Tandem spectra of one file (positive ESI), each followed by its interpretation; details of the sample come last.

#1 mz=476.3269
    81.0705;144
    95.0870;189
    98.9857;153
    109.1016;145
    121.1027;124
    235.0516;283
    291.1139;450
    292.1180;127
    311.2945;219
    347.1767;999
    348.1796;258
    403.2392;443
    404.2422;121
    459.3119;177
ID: Tentatively Elacestrant, CCNCCc1ccc(CN(CC)c2cc(OC)ccc2C2CCc3cc(O)ccc3C2)cc1 (C30H38N2O2, [M+NH4]+). This scan alone may not settle the call. Elutes at 6.0 min.
Peaks:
- 403.2392 C26H31N2O2+ (C4H11N lost)
- 347.1767 C22H23N2O2+
- 291.1139 C18H15N2O2+
- 109.1016 C8H13+
- 81.0705 C6H9+
Structure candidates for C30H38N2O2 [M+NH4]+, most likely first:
- Elacestrant, CCNCCc1ccc(CN(CC)c2cc(OC)ccc2C2CCc3cc(O)ccc3C2)cc1, p=52%
- none of these, p=48%

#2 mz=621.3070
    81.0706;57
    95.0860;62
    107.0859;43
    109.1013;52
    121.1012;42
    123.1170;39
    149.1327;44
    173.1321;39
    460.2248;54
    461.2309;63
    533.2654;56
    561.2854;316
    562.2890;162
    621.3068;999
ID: Ion C37H41N4O5+, likely [M+H]+ of C37H40N4O5; structure open. This scan alone may not settle the call. Elutes at 6.0 min.
Peaks:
- 621.3068 precursor
- 561.2854 C35H37N4O3+ (C2H4O2 lost)
- 533.2654 C34H35N3O3+•
- 461.2309 C29H33O5+
- 460.2248 C27H30N3O4+
- 173.1321 C13H17+
- 149.1327 C11H17+
- 123.1170 C9H15+
- 121.1012 C9H13+
- 109.1013 C8H13+
- 107.0859 C8H11+
- 95.0860 C7H11+
- 81.0706 C6H9+

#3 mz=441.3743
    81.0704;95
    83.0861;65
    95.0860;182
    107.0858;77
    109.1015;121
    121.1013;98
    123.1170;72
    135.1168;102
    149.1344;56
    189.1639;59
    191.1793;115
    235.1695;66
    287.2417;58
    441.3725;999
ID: [M+H]+ of C30H48O2; probably 11-oxo-alpha-amyrin, CC1CCC2(C)CCC3(C)C(=CC(=O)C4C5(C)CCC(O)C(C)(C)C5CCC43C)C2C1C or a near isomer. Class: Prenol lipids. Elutes at 6.0 min.
Peaks:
- 441.3725 precursor
- 235.1695 C15H23O2+
- 191.1793 C14H23+
- 189.1639 C14H21+
- 135.1168 C10H15+
- 123.1170 C9H15+
- 121.1013 C9H13+
- 109.1015 C8H13+
- 107.0858 C8H11+
- 95.0860 C7H11+
- 83.0861 C6H11+
- 81.0704 C6H9+
Structure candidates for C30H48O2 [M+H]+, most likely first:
- 11-oxo-beta-amyrin, CC1(C)CCC2(C)CCC3(C)C(=CC(=O)C4C5(C)CCC(O)C(C)(C)C5CCC43C)C2C1, p=28%
- 11-oxo-alpha-amyrin, CC1CCC2(C)CCC3(C)C(=CC(=O)C4C5(C)CCC(O)C(C)(C)C5CCC43C)C2C1C, p=17%
- none of these, p=55%

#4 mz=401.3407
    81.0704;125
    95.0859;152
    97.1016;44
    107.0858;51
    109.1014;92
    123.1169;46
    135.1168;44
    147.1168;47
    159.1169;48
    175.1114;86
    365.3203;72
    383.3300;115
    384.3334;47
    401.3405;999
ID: [M+H]+ of C27H44O2; probably 7-Oxocholesterol, CC(C)CCCC(C)C1CCC2C3C(=O)C=C4CC(O)CCC4(C)C3CCC12C or a near isomer. Class: Steroids and steroid derivatives. Elutes at 6.0 min.
Peaks:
- 401.3405 precursor
- 383.3300 C27H43O+ (H2O lost)
- 365.3203 C27H41+ (2 H2O lost)
- 175.1114 C12H15O+
- 159.1169 C12H15+
- 147.1168 C11H15+
- 135.1168 C10H15+
- 123.1169 C9H15+
- 109.1014 C8H13+
- 107.0858 C8H11+
- 97.1016 C7H13+
- 95.0859 C7H11+
- 81.0704 C6H9+
Structure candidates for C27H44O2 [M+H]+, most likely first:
- 7-Oxocholesterol, CC(C)CCCC(C)C1CCC2C3C(=O)C=C4CC(O)CCC4(C)C3CCC12C, p=44%
- CC(C)CCCC(C)C1CCC2C3C(=O)C4OC45CCCCC5(C)C3CCC12C, p=6%
- 7-Dehydrocholesterol 5,6-oxide, CC(C)CCCC(C)C1CCC2C3=CC4OC45CC(O)CCC5(C)C3CCC21C, p=4%
- none of these, p=46%

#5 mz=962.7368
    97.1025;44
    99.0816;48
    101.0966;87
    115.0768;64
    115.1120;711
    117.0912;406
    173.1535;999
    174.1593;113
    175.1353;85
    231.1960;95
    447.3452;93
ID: Ion formula probably C49H104NO16+. Elutes at 5.9 min.
Peaks:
- 447.3452 C28H47O4+
- 231.1960 C13H27O3+
- 173.1535 C10H21O2+
- 117.0912 C6H13O2+
- 115.1120 C7H15O+
- 101.0966 C6H13O+
- 99.0816 C6H11O+
Structure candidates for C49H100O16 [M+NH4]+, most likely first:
- CCCCOCC(C)OCC(C)OCC(C)OCC(C)OCC(C)OCC(C)OCC(C)OCC(C)OCC(C)OCC(C)OCC(C)OCC(C)OCC(C)OCC(C)OCC(C)O (in silico), p=13%
- none of these, p=87%

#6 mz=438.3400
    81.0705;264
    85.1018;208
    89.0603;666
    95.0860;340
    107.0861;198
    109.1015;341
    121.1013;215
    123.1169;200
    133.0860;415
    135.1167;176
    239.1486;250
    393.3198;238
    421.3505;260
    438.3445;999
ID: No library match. Ranked ion formulas (unconfirmed): C22H48NO7+ (score 0.22, explains 95%). Mass differences fit CH3NO to 393.3198. By mass alone: 135.1167 C10H15+, 123.1169 C9H15+, 121.1013 C9H13+, 109.1015 C8H13+, 107.0861 C8H11+, 95.0860 C7H11+, 89.0603 C4H9O2+, 85.1018 C6H13+, 81.0705 C6H9+. Possible markers: 89.0603 (polyethylene glycol unit). Elutes at 5.9 min.

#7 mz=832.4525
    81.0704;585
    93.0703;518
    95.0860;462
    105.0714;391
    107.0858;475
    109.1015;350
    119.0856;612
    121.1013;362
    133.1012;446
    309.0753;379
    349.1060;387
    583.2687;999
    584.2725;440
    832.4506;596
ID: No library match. Formula: undetermined. By mass alone: 133.1012 C10H13+, 121.1013 C9H13+, 119.0856 C9H11+, 109.1015 C8H13+, 107.0858 C8H11+, 95.0860 C7H11+, 93.0703 C7H9+, 81.0704 C6H9+. Elutes at 5.9 min.

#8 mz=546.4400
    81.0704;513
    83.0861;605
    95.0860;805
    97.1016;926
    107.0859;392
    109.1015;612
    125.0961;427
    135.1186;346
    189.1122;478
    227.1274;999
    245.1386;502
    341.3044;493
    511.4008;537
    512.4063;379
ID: Ion C30H60NO7+, likely [M+NH4]+ of C30H56O7; structure open. This scan alone may not settle the call. Elutes at 6.0 min.
Peaks:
- 511.4008 C30H55O6+ (H2O + NH3 lost)
- 341.3044 C21H41O3+
- 245.1386 C12H21O5+
- 227.1274 C12H19O4+
- 189.1122 C9H17O4+
- 125.0961 C8H13O+
- 109.1015 C8H13+
- 107.0859 C8H11+
- 97.1016 C7H13+
- 95.0860 C7H11+
- 83.0861 C6H11+
- 81.0704 C6H9+

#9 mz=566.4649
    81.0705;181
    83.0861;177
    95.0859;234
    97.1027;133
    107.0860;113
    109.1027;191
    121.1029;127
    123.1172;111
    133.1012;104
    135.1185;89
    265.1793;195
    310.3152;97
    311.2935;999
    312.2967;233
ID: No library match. Formula: undetermined. By mass alone: 133.1012 C10H13+, 123.1172 C9H15+, 107.0860 C8H11+, 95.0859 C7H11+, 83.0861 C6H11+, 81.0705 C6H9+. Elutes at 6.0 min.

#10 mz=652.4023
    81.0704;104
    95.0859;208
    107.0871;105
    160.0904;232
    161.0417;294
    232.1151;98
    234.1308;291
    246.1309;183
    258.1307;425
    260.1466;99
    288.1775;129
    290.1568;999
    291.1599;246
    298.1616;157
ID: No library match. Formula: undetermined. By mass alone: 95.0859 C7H11+, 81.0704 C6H9+. Elutes at 6.0 min.

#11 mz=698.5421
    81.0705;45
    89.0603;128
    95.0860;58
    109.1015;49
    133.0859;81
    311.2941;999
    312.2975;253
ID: [M+NH4]+ of C36H72O11; probably CCCCCCCCCCCCCCCCCC(=O)OCCOCCOCCOCCOCCOCCOCCOCCOCCO or a near isomer. Class: Fatty Acyls. Elutes at 6.0 min.
Peaks:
- 311.2941 C20H39O2+
- 133.0859 C6H13O3+
- 109.1015 C8H13+
- 95.0860 C7H11+
- 89.0603 C4H9O2+
- 81.0705 C6H9+
Structure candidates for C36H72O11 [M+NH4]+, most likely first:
- CCCCCCCCCCCCCCCCCC(=O)OCCOCCOCCOCCOCCOCCOCCOCCOCCO, p=72%
- none of these, p=28%

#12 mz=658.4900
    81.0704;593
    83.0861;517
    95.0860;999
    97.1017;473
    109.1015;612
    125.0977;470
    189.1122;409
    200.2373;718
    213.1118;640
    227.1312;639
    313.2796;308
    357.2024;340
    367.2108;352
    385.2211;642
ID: Ion formula probably C36H68NO9+. This scan alone may not settle the call. Elutes at 6.0 min.
Peaks:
- 385.2211 C20H33O7+
- 227.1312 C15H17NO+•
- 213.1118 C11H17O4+
- 200.2373 C13H30N+
- 189.1122 C9H17O4+
- 109.1015 C8H13+
- 97.1017 C7H13+
- 95.0860 C7H11+
- 83.0861 C6H11+
- 81.0704 C6H9+

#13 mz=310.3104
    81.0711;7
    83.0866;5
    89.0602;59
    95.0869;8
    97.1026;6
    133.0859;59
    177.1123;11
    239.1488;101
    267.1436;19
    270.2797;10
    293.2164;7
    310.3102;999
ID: Ion formula probably C20H40NO+. This scan alone may not settle the call. Elutes at 6.0 min.

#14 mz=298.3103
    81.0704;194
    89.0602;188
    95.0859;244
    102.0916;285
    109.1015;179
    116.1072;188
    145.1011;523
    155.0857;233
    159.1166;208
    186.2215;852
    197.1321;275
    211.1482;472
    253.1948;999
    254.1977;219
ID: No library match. Formula: undetermined. By mass alone: 95.0859 C7H11+, 89.0602 C4H9O2+, 81.0704 C6H9+. Possible markers: 89.0602 (polyethylene glycol unit). Elutes at 6.0 min.

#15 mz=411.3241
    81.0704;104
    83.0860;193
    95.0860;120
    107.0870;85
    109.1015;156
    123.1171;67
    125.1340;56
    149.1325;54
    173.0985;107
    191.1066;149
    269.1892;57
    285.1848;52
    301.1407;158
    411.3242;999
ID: Ion formula probably C28H43O2+. This scan alone may not settle the call. Elutes at 6.0 min.
Peaks:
- 411.3242 precursor
- 285.1848 C19H25O2+
- 269.1892 C19H25O+
- 191.1066 C12H15O2+
- 149.1325 C11H17+
- 123.1171 C9H15+
- 109.1015 C8H13+
- 95.0860 C7H11+
- 83.0860 C6H11+
- 81.0704 C6H9+
Structure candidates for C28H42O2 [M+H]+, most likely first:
- C=C(C=CC(C)C1CCC2C3C(=O)C=C4CC(O)CCC4(C)C3CCC12C)C(C)C (in silico), p=7%
- cyathisterone, CC(C)C(C)C=CC(C)C1CCC2C3=CC(=O)C4CC(=O)CCC4(C)C3CCC21C, p=4%
- none of these, p=89%

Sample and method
Source given for the study: Homo sapiens
Mass spectrometer: Q Exactive
Preparation in this study: Soil swab extracts analysed by LC-MS/MS on a Q Exactive; injection blanks and an extraction blank included.
Treatment: corpse decomposition
Time: 10 days since placement
Material: soil beneath corpse left hip
Setting: pine forest
Health: post rupture
Project: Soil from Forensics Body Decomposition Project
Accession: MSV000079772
